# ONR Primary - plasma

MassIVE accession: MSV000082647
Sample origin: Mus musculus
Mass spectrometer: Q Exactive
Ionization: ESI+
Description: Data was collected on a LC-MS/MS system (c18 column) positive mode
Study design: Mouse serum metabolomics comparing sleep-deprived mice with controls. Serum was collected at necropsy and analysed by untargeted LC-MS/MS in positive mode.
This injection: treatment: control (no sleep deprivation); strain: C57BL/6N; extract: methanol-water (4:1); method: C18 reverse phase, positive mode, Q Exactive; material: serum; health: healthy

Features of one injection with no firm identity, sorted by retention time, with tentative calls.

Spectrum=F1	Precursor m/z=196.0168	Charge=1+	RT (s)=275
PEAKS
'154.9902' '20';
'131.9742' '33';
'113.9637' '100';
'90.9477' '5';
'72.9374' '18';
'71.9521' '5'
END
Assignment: Reads as inorganic or metal-containing ion. Confidence 0.80.

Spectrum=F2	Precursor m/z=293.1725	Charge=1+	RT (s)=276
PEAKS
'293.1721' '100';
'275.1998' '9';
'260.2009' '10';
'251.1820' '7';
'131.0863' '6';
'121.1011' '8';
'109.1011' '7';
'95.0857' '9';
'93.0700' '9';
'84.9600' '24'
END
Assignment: Tentative composition C15H26NaO4+. This scan alone may not settle the call.

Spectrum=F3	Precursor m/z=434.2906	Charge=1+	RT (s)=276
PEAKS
'434.2911' '100' [C25H40NO5+ (precursor)];
'288.2321' '36' [C19H30NO+];
'236.8687' '5';
'215.9787' '5';
'163.8431' '5';
'146.9430' '5';
'117.9268' '4'
END
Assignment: Tentative composition C25H40NO5+. Confidence 0.72.

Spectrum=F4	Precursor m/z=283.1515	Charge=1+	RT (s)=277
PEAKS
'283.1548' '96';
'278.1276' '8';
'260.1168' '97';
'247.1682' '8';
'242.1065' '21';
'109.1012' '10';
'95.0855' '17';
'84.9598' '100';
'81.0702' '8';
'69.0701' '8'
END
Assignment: By mass alone: 109.1012 C8H13+, 95.0855 C7H11+, 81.0702 C6H9+, 69.0701 C5H9+. No confident formula. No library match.

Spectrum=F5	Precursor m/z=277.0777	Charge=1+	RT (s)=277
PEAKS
'277.0778' '87' [C19H14Cl+ (precursor)];
'242.1084' '24' [C19H14+•];
'241.1008' '23' [C19H13+ loss of HCl];
'199.0306' '12' [C13H8Cl+ loss of C6H6];
'189.0439' '5';
'165.0699' '100' [C13H9+];
'99.9870' '13';
'95.0857' '4';
'93.0700' '4' [C7H9+];
'84.9599' '10'
END
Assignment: [M+H-H2O]+ of C19H15ClO; best candidate, uncertain: (2-Chlorophenyl)diphenylmethanol, OC(c1ccccc1)(c1ccccc1)c1ccccc1Cl. Class: Triphenyl compounds. Confidence 0.65.
Candidates for C19H15ClO [M+H-H2O]+, with the chance of each: (2-Chlorophenyl)diphenylmethanol, OC(c1ccccc1)(c1ccccc1)c1ccccc1Cl 65%; (4-chlorophenyl)-diphenylmethanol, OC(c1ccccc1)(c1ccccc1)c1ccc(Cl)cc1 3%; other 32%

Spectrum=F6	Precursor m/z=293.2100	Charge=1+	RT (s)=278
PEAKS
'275.2005' '100' [C18H27O2+ loss of H2O];
'251.1814' '96';
'133.1010' '72' [C10H13+];
'121.1014' '62' [C9H13+];
'105.0700' '53' [C8H9+];
'95.0856' '81' [C7H11+];
'93.0696' '85' [C7H9+];
'84.9597' '57';
'81.0701' '100' [C6H9+];
'59.0496' '61' [C3H7O+]
END
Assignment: Tentative composition C18H29O3+. Confidence 0.77.
Candidates for C18H28O3 [M+H]+, with the chance of each: 8-[3-oxo-2-[(E)-pent-2-enyl]cyclopenten-1-yl]octanoic acid, CCC=CCC1=C(CCCCCCCC(=O)O)CCC1=O 13%; other 87%

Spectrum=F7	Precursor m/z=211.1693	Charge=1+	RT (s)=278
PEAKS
'175.1482' '47' [C13H19+ loss of 2 H2O];
'146.9615' '39';
'129.9792' '31';
'128.9507' '89';
'109.1011' '38' [C8H13+];
'95.0855' '75' [C7H11+];
'88.9526' '100';
'83.0856' '31' [C6H11+];
'81.0701' '49' [C6H9+];
'67.0547' '35' [C5H7+]
END
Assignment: Composition C13H23O2+; not identified further. This scan alone may not settle the call. Confidence 0.90.

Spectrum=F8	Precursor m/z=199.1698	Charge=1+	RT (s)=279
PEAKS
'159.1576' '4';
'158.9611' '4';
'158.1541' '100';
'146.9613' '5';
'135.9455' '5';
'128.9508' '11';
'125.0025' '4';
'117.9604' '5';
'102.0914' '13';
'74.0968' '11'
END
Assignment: C12H23O2+; most likely C12H22O2 as [M+H]+. No structure assigned. Much of the strong signal is not assigned to this ion.

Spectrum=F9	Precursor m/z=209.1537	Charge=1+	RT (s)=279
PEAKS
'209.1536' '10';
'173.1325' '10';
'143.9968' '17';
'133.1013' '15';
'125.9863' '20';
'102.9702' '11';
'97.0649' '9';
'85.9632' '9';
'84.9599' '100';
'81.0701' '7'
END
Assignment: Composition C13H21O2+; not identified further. This scan alone may not settle the call. Much of the strong signal is not assigned to this ion.

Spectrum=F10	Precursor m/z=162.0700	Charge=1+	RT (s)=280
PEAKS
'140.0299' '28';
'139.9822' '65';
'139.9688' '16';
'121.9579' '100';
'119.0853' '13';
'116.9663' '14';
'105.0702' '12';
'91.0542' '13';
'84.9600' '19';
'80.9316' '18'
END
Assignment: No confident formula. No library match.

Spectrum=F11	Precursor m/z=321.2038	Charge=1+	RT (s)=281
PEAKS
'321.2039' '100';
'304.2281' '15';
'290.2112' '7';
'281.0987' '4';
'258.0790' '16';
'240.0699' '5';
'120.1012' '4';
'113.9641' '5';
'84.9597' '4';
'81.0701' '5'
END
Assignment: Composition C17H30NaO4+; not identified further. This ion alone may not settle the call.

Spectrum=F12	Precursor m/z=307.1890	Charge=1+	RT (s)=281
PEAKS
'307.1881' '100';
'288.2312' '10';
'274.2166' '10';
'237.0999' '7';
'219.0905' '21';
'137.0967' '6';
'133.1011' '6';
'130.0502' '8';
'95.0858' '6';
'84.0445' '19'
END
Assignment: By mass alone: 137.0967 C9H13O+, 133.1011 C10H13+, 95.0858 C7H11+, 84.0445 C4H6NO+. Often a marker: 84.0445 (glutamate or glutamine fragment); isomers are possible. No confident formula. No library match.

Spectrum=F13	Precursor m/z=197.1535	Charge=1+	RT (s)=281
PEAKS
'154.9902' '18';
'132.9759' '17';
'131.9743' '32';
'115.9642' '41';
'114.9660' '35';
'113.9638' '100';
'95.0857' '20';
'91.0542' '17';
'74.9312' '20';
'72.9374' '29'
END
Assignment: Tentative composition C12H21O2+. Much of the strong signal is not assigned to this ion.

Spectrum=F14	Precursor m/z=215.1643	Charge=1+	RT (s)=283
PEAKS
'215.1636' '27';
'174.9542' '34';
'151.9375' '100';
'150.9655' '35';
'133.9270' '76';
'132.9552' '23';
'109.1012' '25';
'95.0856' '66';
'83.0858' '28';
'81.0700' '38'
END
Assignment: C12H23O3+; most likely C12H22O3 as [M+H]+. No structure assigned. Much of the strong signal is not assigned to this ion.

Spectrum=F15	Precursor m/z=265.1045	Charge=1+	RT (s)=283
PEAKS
'265.1047' '100' [C12H18NaO5+ (precursor)];
'247.1695' '1';
'229.1575' '1';
'193.0838' '1' [C9H14NaO3+ loss of C3H4O2];
'135.0803' '1' [C9H11O+];
'109.0652' '1' [C7H9O+];
'95.0858' '2' [C7H11+];
'95.0493' '4' [C6H7O+];
'81.0700' '2' [C6H9+];
'69.0700' '1' [C5H9+]
END
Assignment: Tentative composition C12H18NaO5+. Confidence 0.56.

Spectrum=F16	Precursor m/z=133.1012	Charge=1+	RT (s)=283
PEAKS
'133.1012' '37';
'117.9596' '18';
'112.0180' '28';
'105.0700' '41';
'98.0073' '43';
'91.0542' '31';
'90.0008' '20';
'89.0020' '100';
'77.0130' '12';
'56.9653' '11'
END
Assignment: Losses from the precursor: C2H4 to 105.0700, C3H6 to 91.0542. By mass alone: 105.0700 C8H9+, 91.0542 C7H7+. Often a marker: 91.0542 (benzyl or tropylium); isomers are possible. No confident formula. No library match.

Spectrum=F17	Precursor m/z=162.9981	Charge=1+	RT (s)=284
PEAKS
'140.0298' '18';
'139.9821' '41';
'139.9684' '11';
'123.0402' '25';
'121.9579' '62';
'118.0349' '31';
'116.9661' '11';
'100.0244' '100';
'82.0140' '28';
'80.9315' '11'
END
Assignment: No confident formula. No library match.

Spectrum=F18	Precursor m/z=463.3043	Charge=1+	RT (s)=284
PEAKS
'463.3083' '8' [C27H43O6+ (precursor)];
'445.2973' '18';
'426.9702' '6';
'285.1844' '100' [C19H25O2+];
'267.1736' '45';
'252.1509' '6';
'249.1633' '9' [C19H21+];
'207.1164' '6' [C16H15+];
'113.0603' '5' [C6H9O2+];
'85.0648' '6' [C5H9O+]
END
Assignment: C27H43O6+; most likely C27H42O6 as [M+H]+. No structure assigned. Confidence 0.87.

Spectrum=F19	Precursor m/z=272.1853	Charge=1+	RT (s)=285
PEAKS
'272.1865' '51' [C14H26NO4+ (precursor)];
'254.1756' '27' [C14H24NO3+ loss of H2O];
'161.1327' '22' [C12H17+];
'155.1434' '56' [C10H19O+];
'137.1325' '95' [C10H17+];
'95.0856' '100' [C7H11+];
'84.9598' '19';
'81.0700' '78' [C6H9+];
'76.0395' '78' [C2H6NO2+];
'67.0546' '27' [C5H7+]
END
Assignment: Tentatively the lipid FA 12:1;O amide of glycine (C14H25NO4, [M+H]+). Confidence 0.65.

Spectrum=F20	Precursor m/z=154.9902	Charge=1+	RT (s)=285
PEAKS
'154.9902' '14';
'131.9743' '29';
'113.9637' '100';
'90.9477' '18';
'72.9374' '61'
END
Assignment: Reads as inorganic or metal-containing ion. Confidence 0.80.

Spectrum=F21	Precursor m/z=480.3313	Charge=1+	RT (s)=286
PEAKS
'480.3312' '100' [C27H46NO6+ (precursor)];
'335.1886' '2';
'334.2729' '7' [C21H36NO2+];
'317.2674' '8';
'317.1779' '3';
'316.2635' '75' [C21H34NO+];
'288.2675' '5' [C20H34N+]
END
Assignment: Tentative composition C27H46NO6+. This scan alone may not settle the call. Confidence 0.90.

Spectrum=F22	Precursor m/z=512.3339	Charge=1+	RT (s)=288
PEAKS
'512.3384' '15' [C24H51NO8P+ (precursor)];
'494.3246' '4' [C24H49NO7P+ loss of H2O];
'486.2320' '4';
'184.0733' '97' [C5H15NO4P+];
'124.9998' '5' [C2H6O4P+];
'120.0153' '4';
'104.1070' '100' [C5H14NO+];
'89.0598' '5' [C4H9O2+];
'86.0967' '18' [C5H12N+];
'60.0814' '5' [C3H10N+]
END
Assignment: Tentatively the lipid LPC 16:0;O (C24H50NO8P, [M+H]+). Confidence 0.98.

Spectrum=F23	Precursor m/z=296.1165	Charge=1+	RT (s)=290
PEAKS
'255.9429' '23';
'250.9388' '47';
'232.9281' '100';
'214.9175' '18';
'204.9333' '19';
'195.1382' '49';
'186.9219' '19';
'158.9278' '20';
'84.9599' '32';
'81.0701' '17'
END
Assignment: By mass alone: 81.0701 C6H9+. No confident formula. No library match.

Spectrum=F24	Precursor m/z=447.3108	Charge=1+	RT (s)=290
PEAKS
'270.1933' '12';
'269.1898' '100' [C19H25O+];
'252.1846' '3';
'251.1796' '29';
'121.1013' '3'
END
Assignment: C27H43O5+; most likely C27H42O5 as [M+H]+. No structure assigned. Class: Steroids and steroid derivatives. Confidence 0.83.

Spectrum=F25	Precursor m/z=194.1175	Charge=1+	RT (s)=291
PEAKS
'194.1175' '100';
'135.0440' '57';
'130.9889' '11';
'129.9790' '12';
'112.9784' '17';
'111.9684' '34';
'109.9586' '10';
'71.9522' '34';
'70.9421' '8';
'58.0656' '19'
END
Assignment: C11H16NO2+; most likely C11H16NO2 as [M]+. No structure assigned.

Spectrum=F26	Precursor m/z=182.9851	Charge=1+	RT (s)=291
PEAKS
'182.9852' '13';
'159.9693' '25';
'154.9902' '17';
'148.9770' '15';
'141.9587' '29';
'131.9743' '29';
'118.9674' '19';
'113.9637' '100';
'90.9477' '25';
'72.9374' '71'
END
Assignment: Reads as inorganic or metal-containing ion. Confidence 0.80.

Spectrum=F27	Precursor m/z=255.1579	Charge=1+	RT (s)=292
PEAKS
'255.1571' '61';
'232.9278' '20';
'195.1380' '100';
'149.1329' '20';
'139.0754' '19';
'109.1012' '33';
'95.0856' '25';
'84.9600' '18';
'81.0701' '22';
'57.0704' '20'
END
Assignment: Losses from the precursor: C2H4O2 to 195.1380, C6H10O4 to 109.1012. By mass alone: 149.1329 C11H17+, 109.1012 C8H13+, 95.0856 C7H11+, 81.0701 C6H9+, 57.0704 C4H9+. Candidate ion formulas, none certain: C14H23O4+ (score 0.23, explains 82%). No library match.

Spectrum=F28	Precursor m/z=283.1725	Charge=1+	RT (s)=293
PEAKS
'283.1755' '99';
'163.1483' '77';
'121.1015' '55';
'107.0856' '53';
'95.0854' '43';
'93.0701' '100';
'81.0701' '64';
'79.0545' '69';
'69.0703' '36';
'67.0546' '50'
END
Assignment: Candidate ion formulas, none certain: C16H27O2S+ (score 0.88, explains 100%). Under C16H27O2S+: main product ions: 163.1483 C12H19+, 121.1015 C9H13+, 107.0856 C8H11+, 95.0854 C7H11+, 93.0701 C7H9+, 81.0701 C6H9+, 79.0545 C6H7+, 69.0703 C5H9+, 67.0546 C5H7+. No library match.

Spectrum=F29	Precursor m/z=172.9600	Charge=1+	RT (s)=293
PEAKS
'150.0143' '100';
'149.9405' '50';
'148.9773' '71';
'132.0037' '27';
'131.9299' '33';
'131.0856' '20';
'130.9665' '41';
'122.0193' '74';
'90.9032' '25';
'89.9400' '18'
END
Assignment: Reads as inorganic or metal-containing ion. Confidence 0.80.

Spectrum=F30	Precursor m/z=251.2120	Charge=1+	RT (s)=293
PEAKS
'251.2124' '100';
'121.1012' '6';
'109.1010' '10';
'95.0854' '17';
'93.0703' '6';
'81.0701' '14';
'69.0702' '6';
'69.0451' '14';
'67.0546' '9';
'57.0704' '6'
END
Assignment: Candidate ion formulas, none certain: C15H27N2O+ (score 0.68, explains 89%). If right, neutral C15H26N2O, [M+H]+. Under C15H27N2O+: fragment formulas: 121.1012 C9H13+, 109.1010 C8H13+, 95.0854 C7H11+, 93.0703 C7H9+, 81.0701 C6H9+, 69.0702 C5H9+, 69.0451 C3H5N2+, 67.0546 C5H7+, 57.0704 C4H9+. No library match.

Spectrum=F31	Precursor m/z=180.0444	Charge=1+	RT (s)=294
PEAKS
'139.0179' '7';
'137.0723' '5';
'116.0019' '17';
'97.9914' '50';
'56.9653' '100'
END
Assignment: Probably not a sample metabolite as such: calcium adduct ion, CaC6H10N3O+. Confidence 0.94.

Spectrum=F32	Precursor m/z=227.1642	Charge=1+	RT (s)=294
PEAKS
'163.1483' '53' [C12H19+ loss of CH2O2 + H2O];
'121.1012' '53' [C9H13+];
'107.0856' '68' [C8H11+];
'97.1013' '57' [C7H13+];
'95.0856' '71' [C7H11+];
'83.0857' '100' [C6H11+];
'81.0701' '77' [C6H9+];
'69.0702' '56' [C5H9+];
'67.0546' '49' [C5H7+];
'55.0547' '51' [C4H7+]
END
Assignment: [M+H-H2O]+ of C13H24O4; a weak lead is Brassylic acid, O=C(O)CCCCCCCCCCCC(=O)O or something close to it. Confidence 0.65.
Candidates for C13H24O4 [M+H-H2O]+, with the chance of each: Brassylic acid, O=C(O)CCCCCCCCCCCC(=O)O 65%; other 35%

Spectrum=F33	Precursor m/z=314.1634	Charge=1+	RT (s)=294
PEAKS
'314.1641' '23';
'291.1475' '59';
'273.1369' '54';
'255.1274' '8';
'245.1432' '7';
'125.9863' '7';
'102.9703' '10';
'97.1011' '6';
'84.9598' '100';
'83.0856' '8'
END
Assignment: By mass alone: 97.1011 C7H13+, 83.0856 C6H11+. No confident formula. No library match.

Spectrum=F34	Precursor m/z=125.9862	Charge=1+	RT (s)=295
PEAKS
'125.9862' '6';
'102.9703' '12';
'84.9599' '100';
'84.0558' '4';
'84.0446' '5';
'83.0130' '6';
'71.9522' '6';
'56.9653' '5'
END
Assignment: Probably not a sample metabolite as such: calcium adduct ion, CaC3H4NO2+. Confidence 0.65.
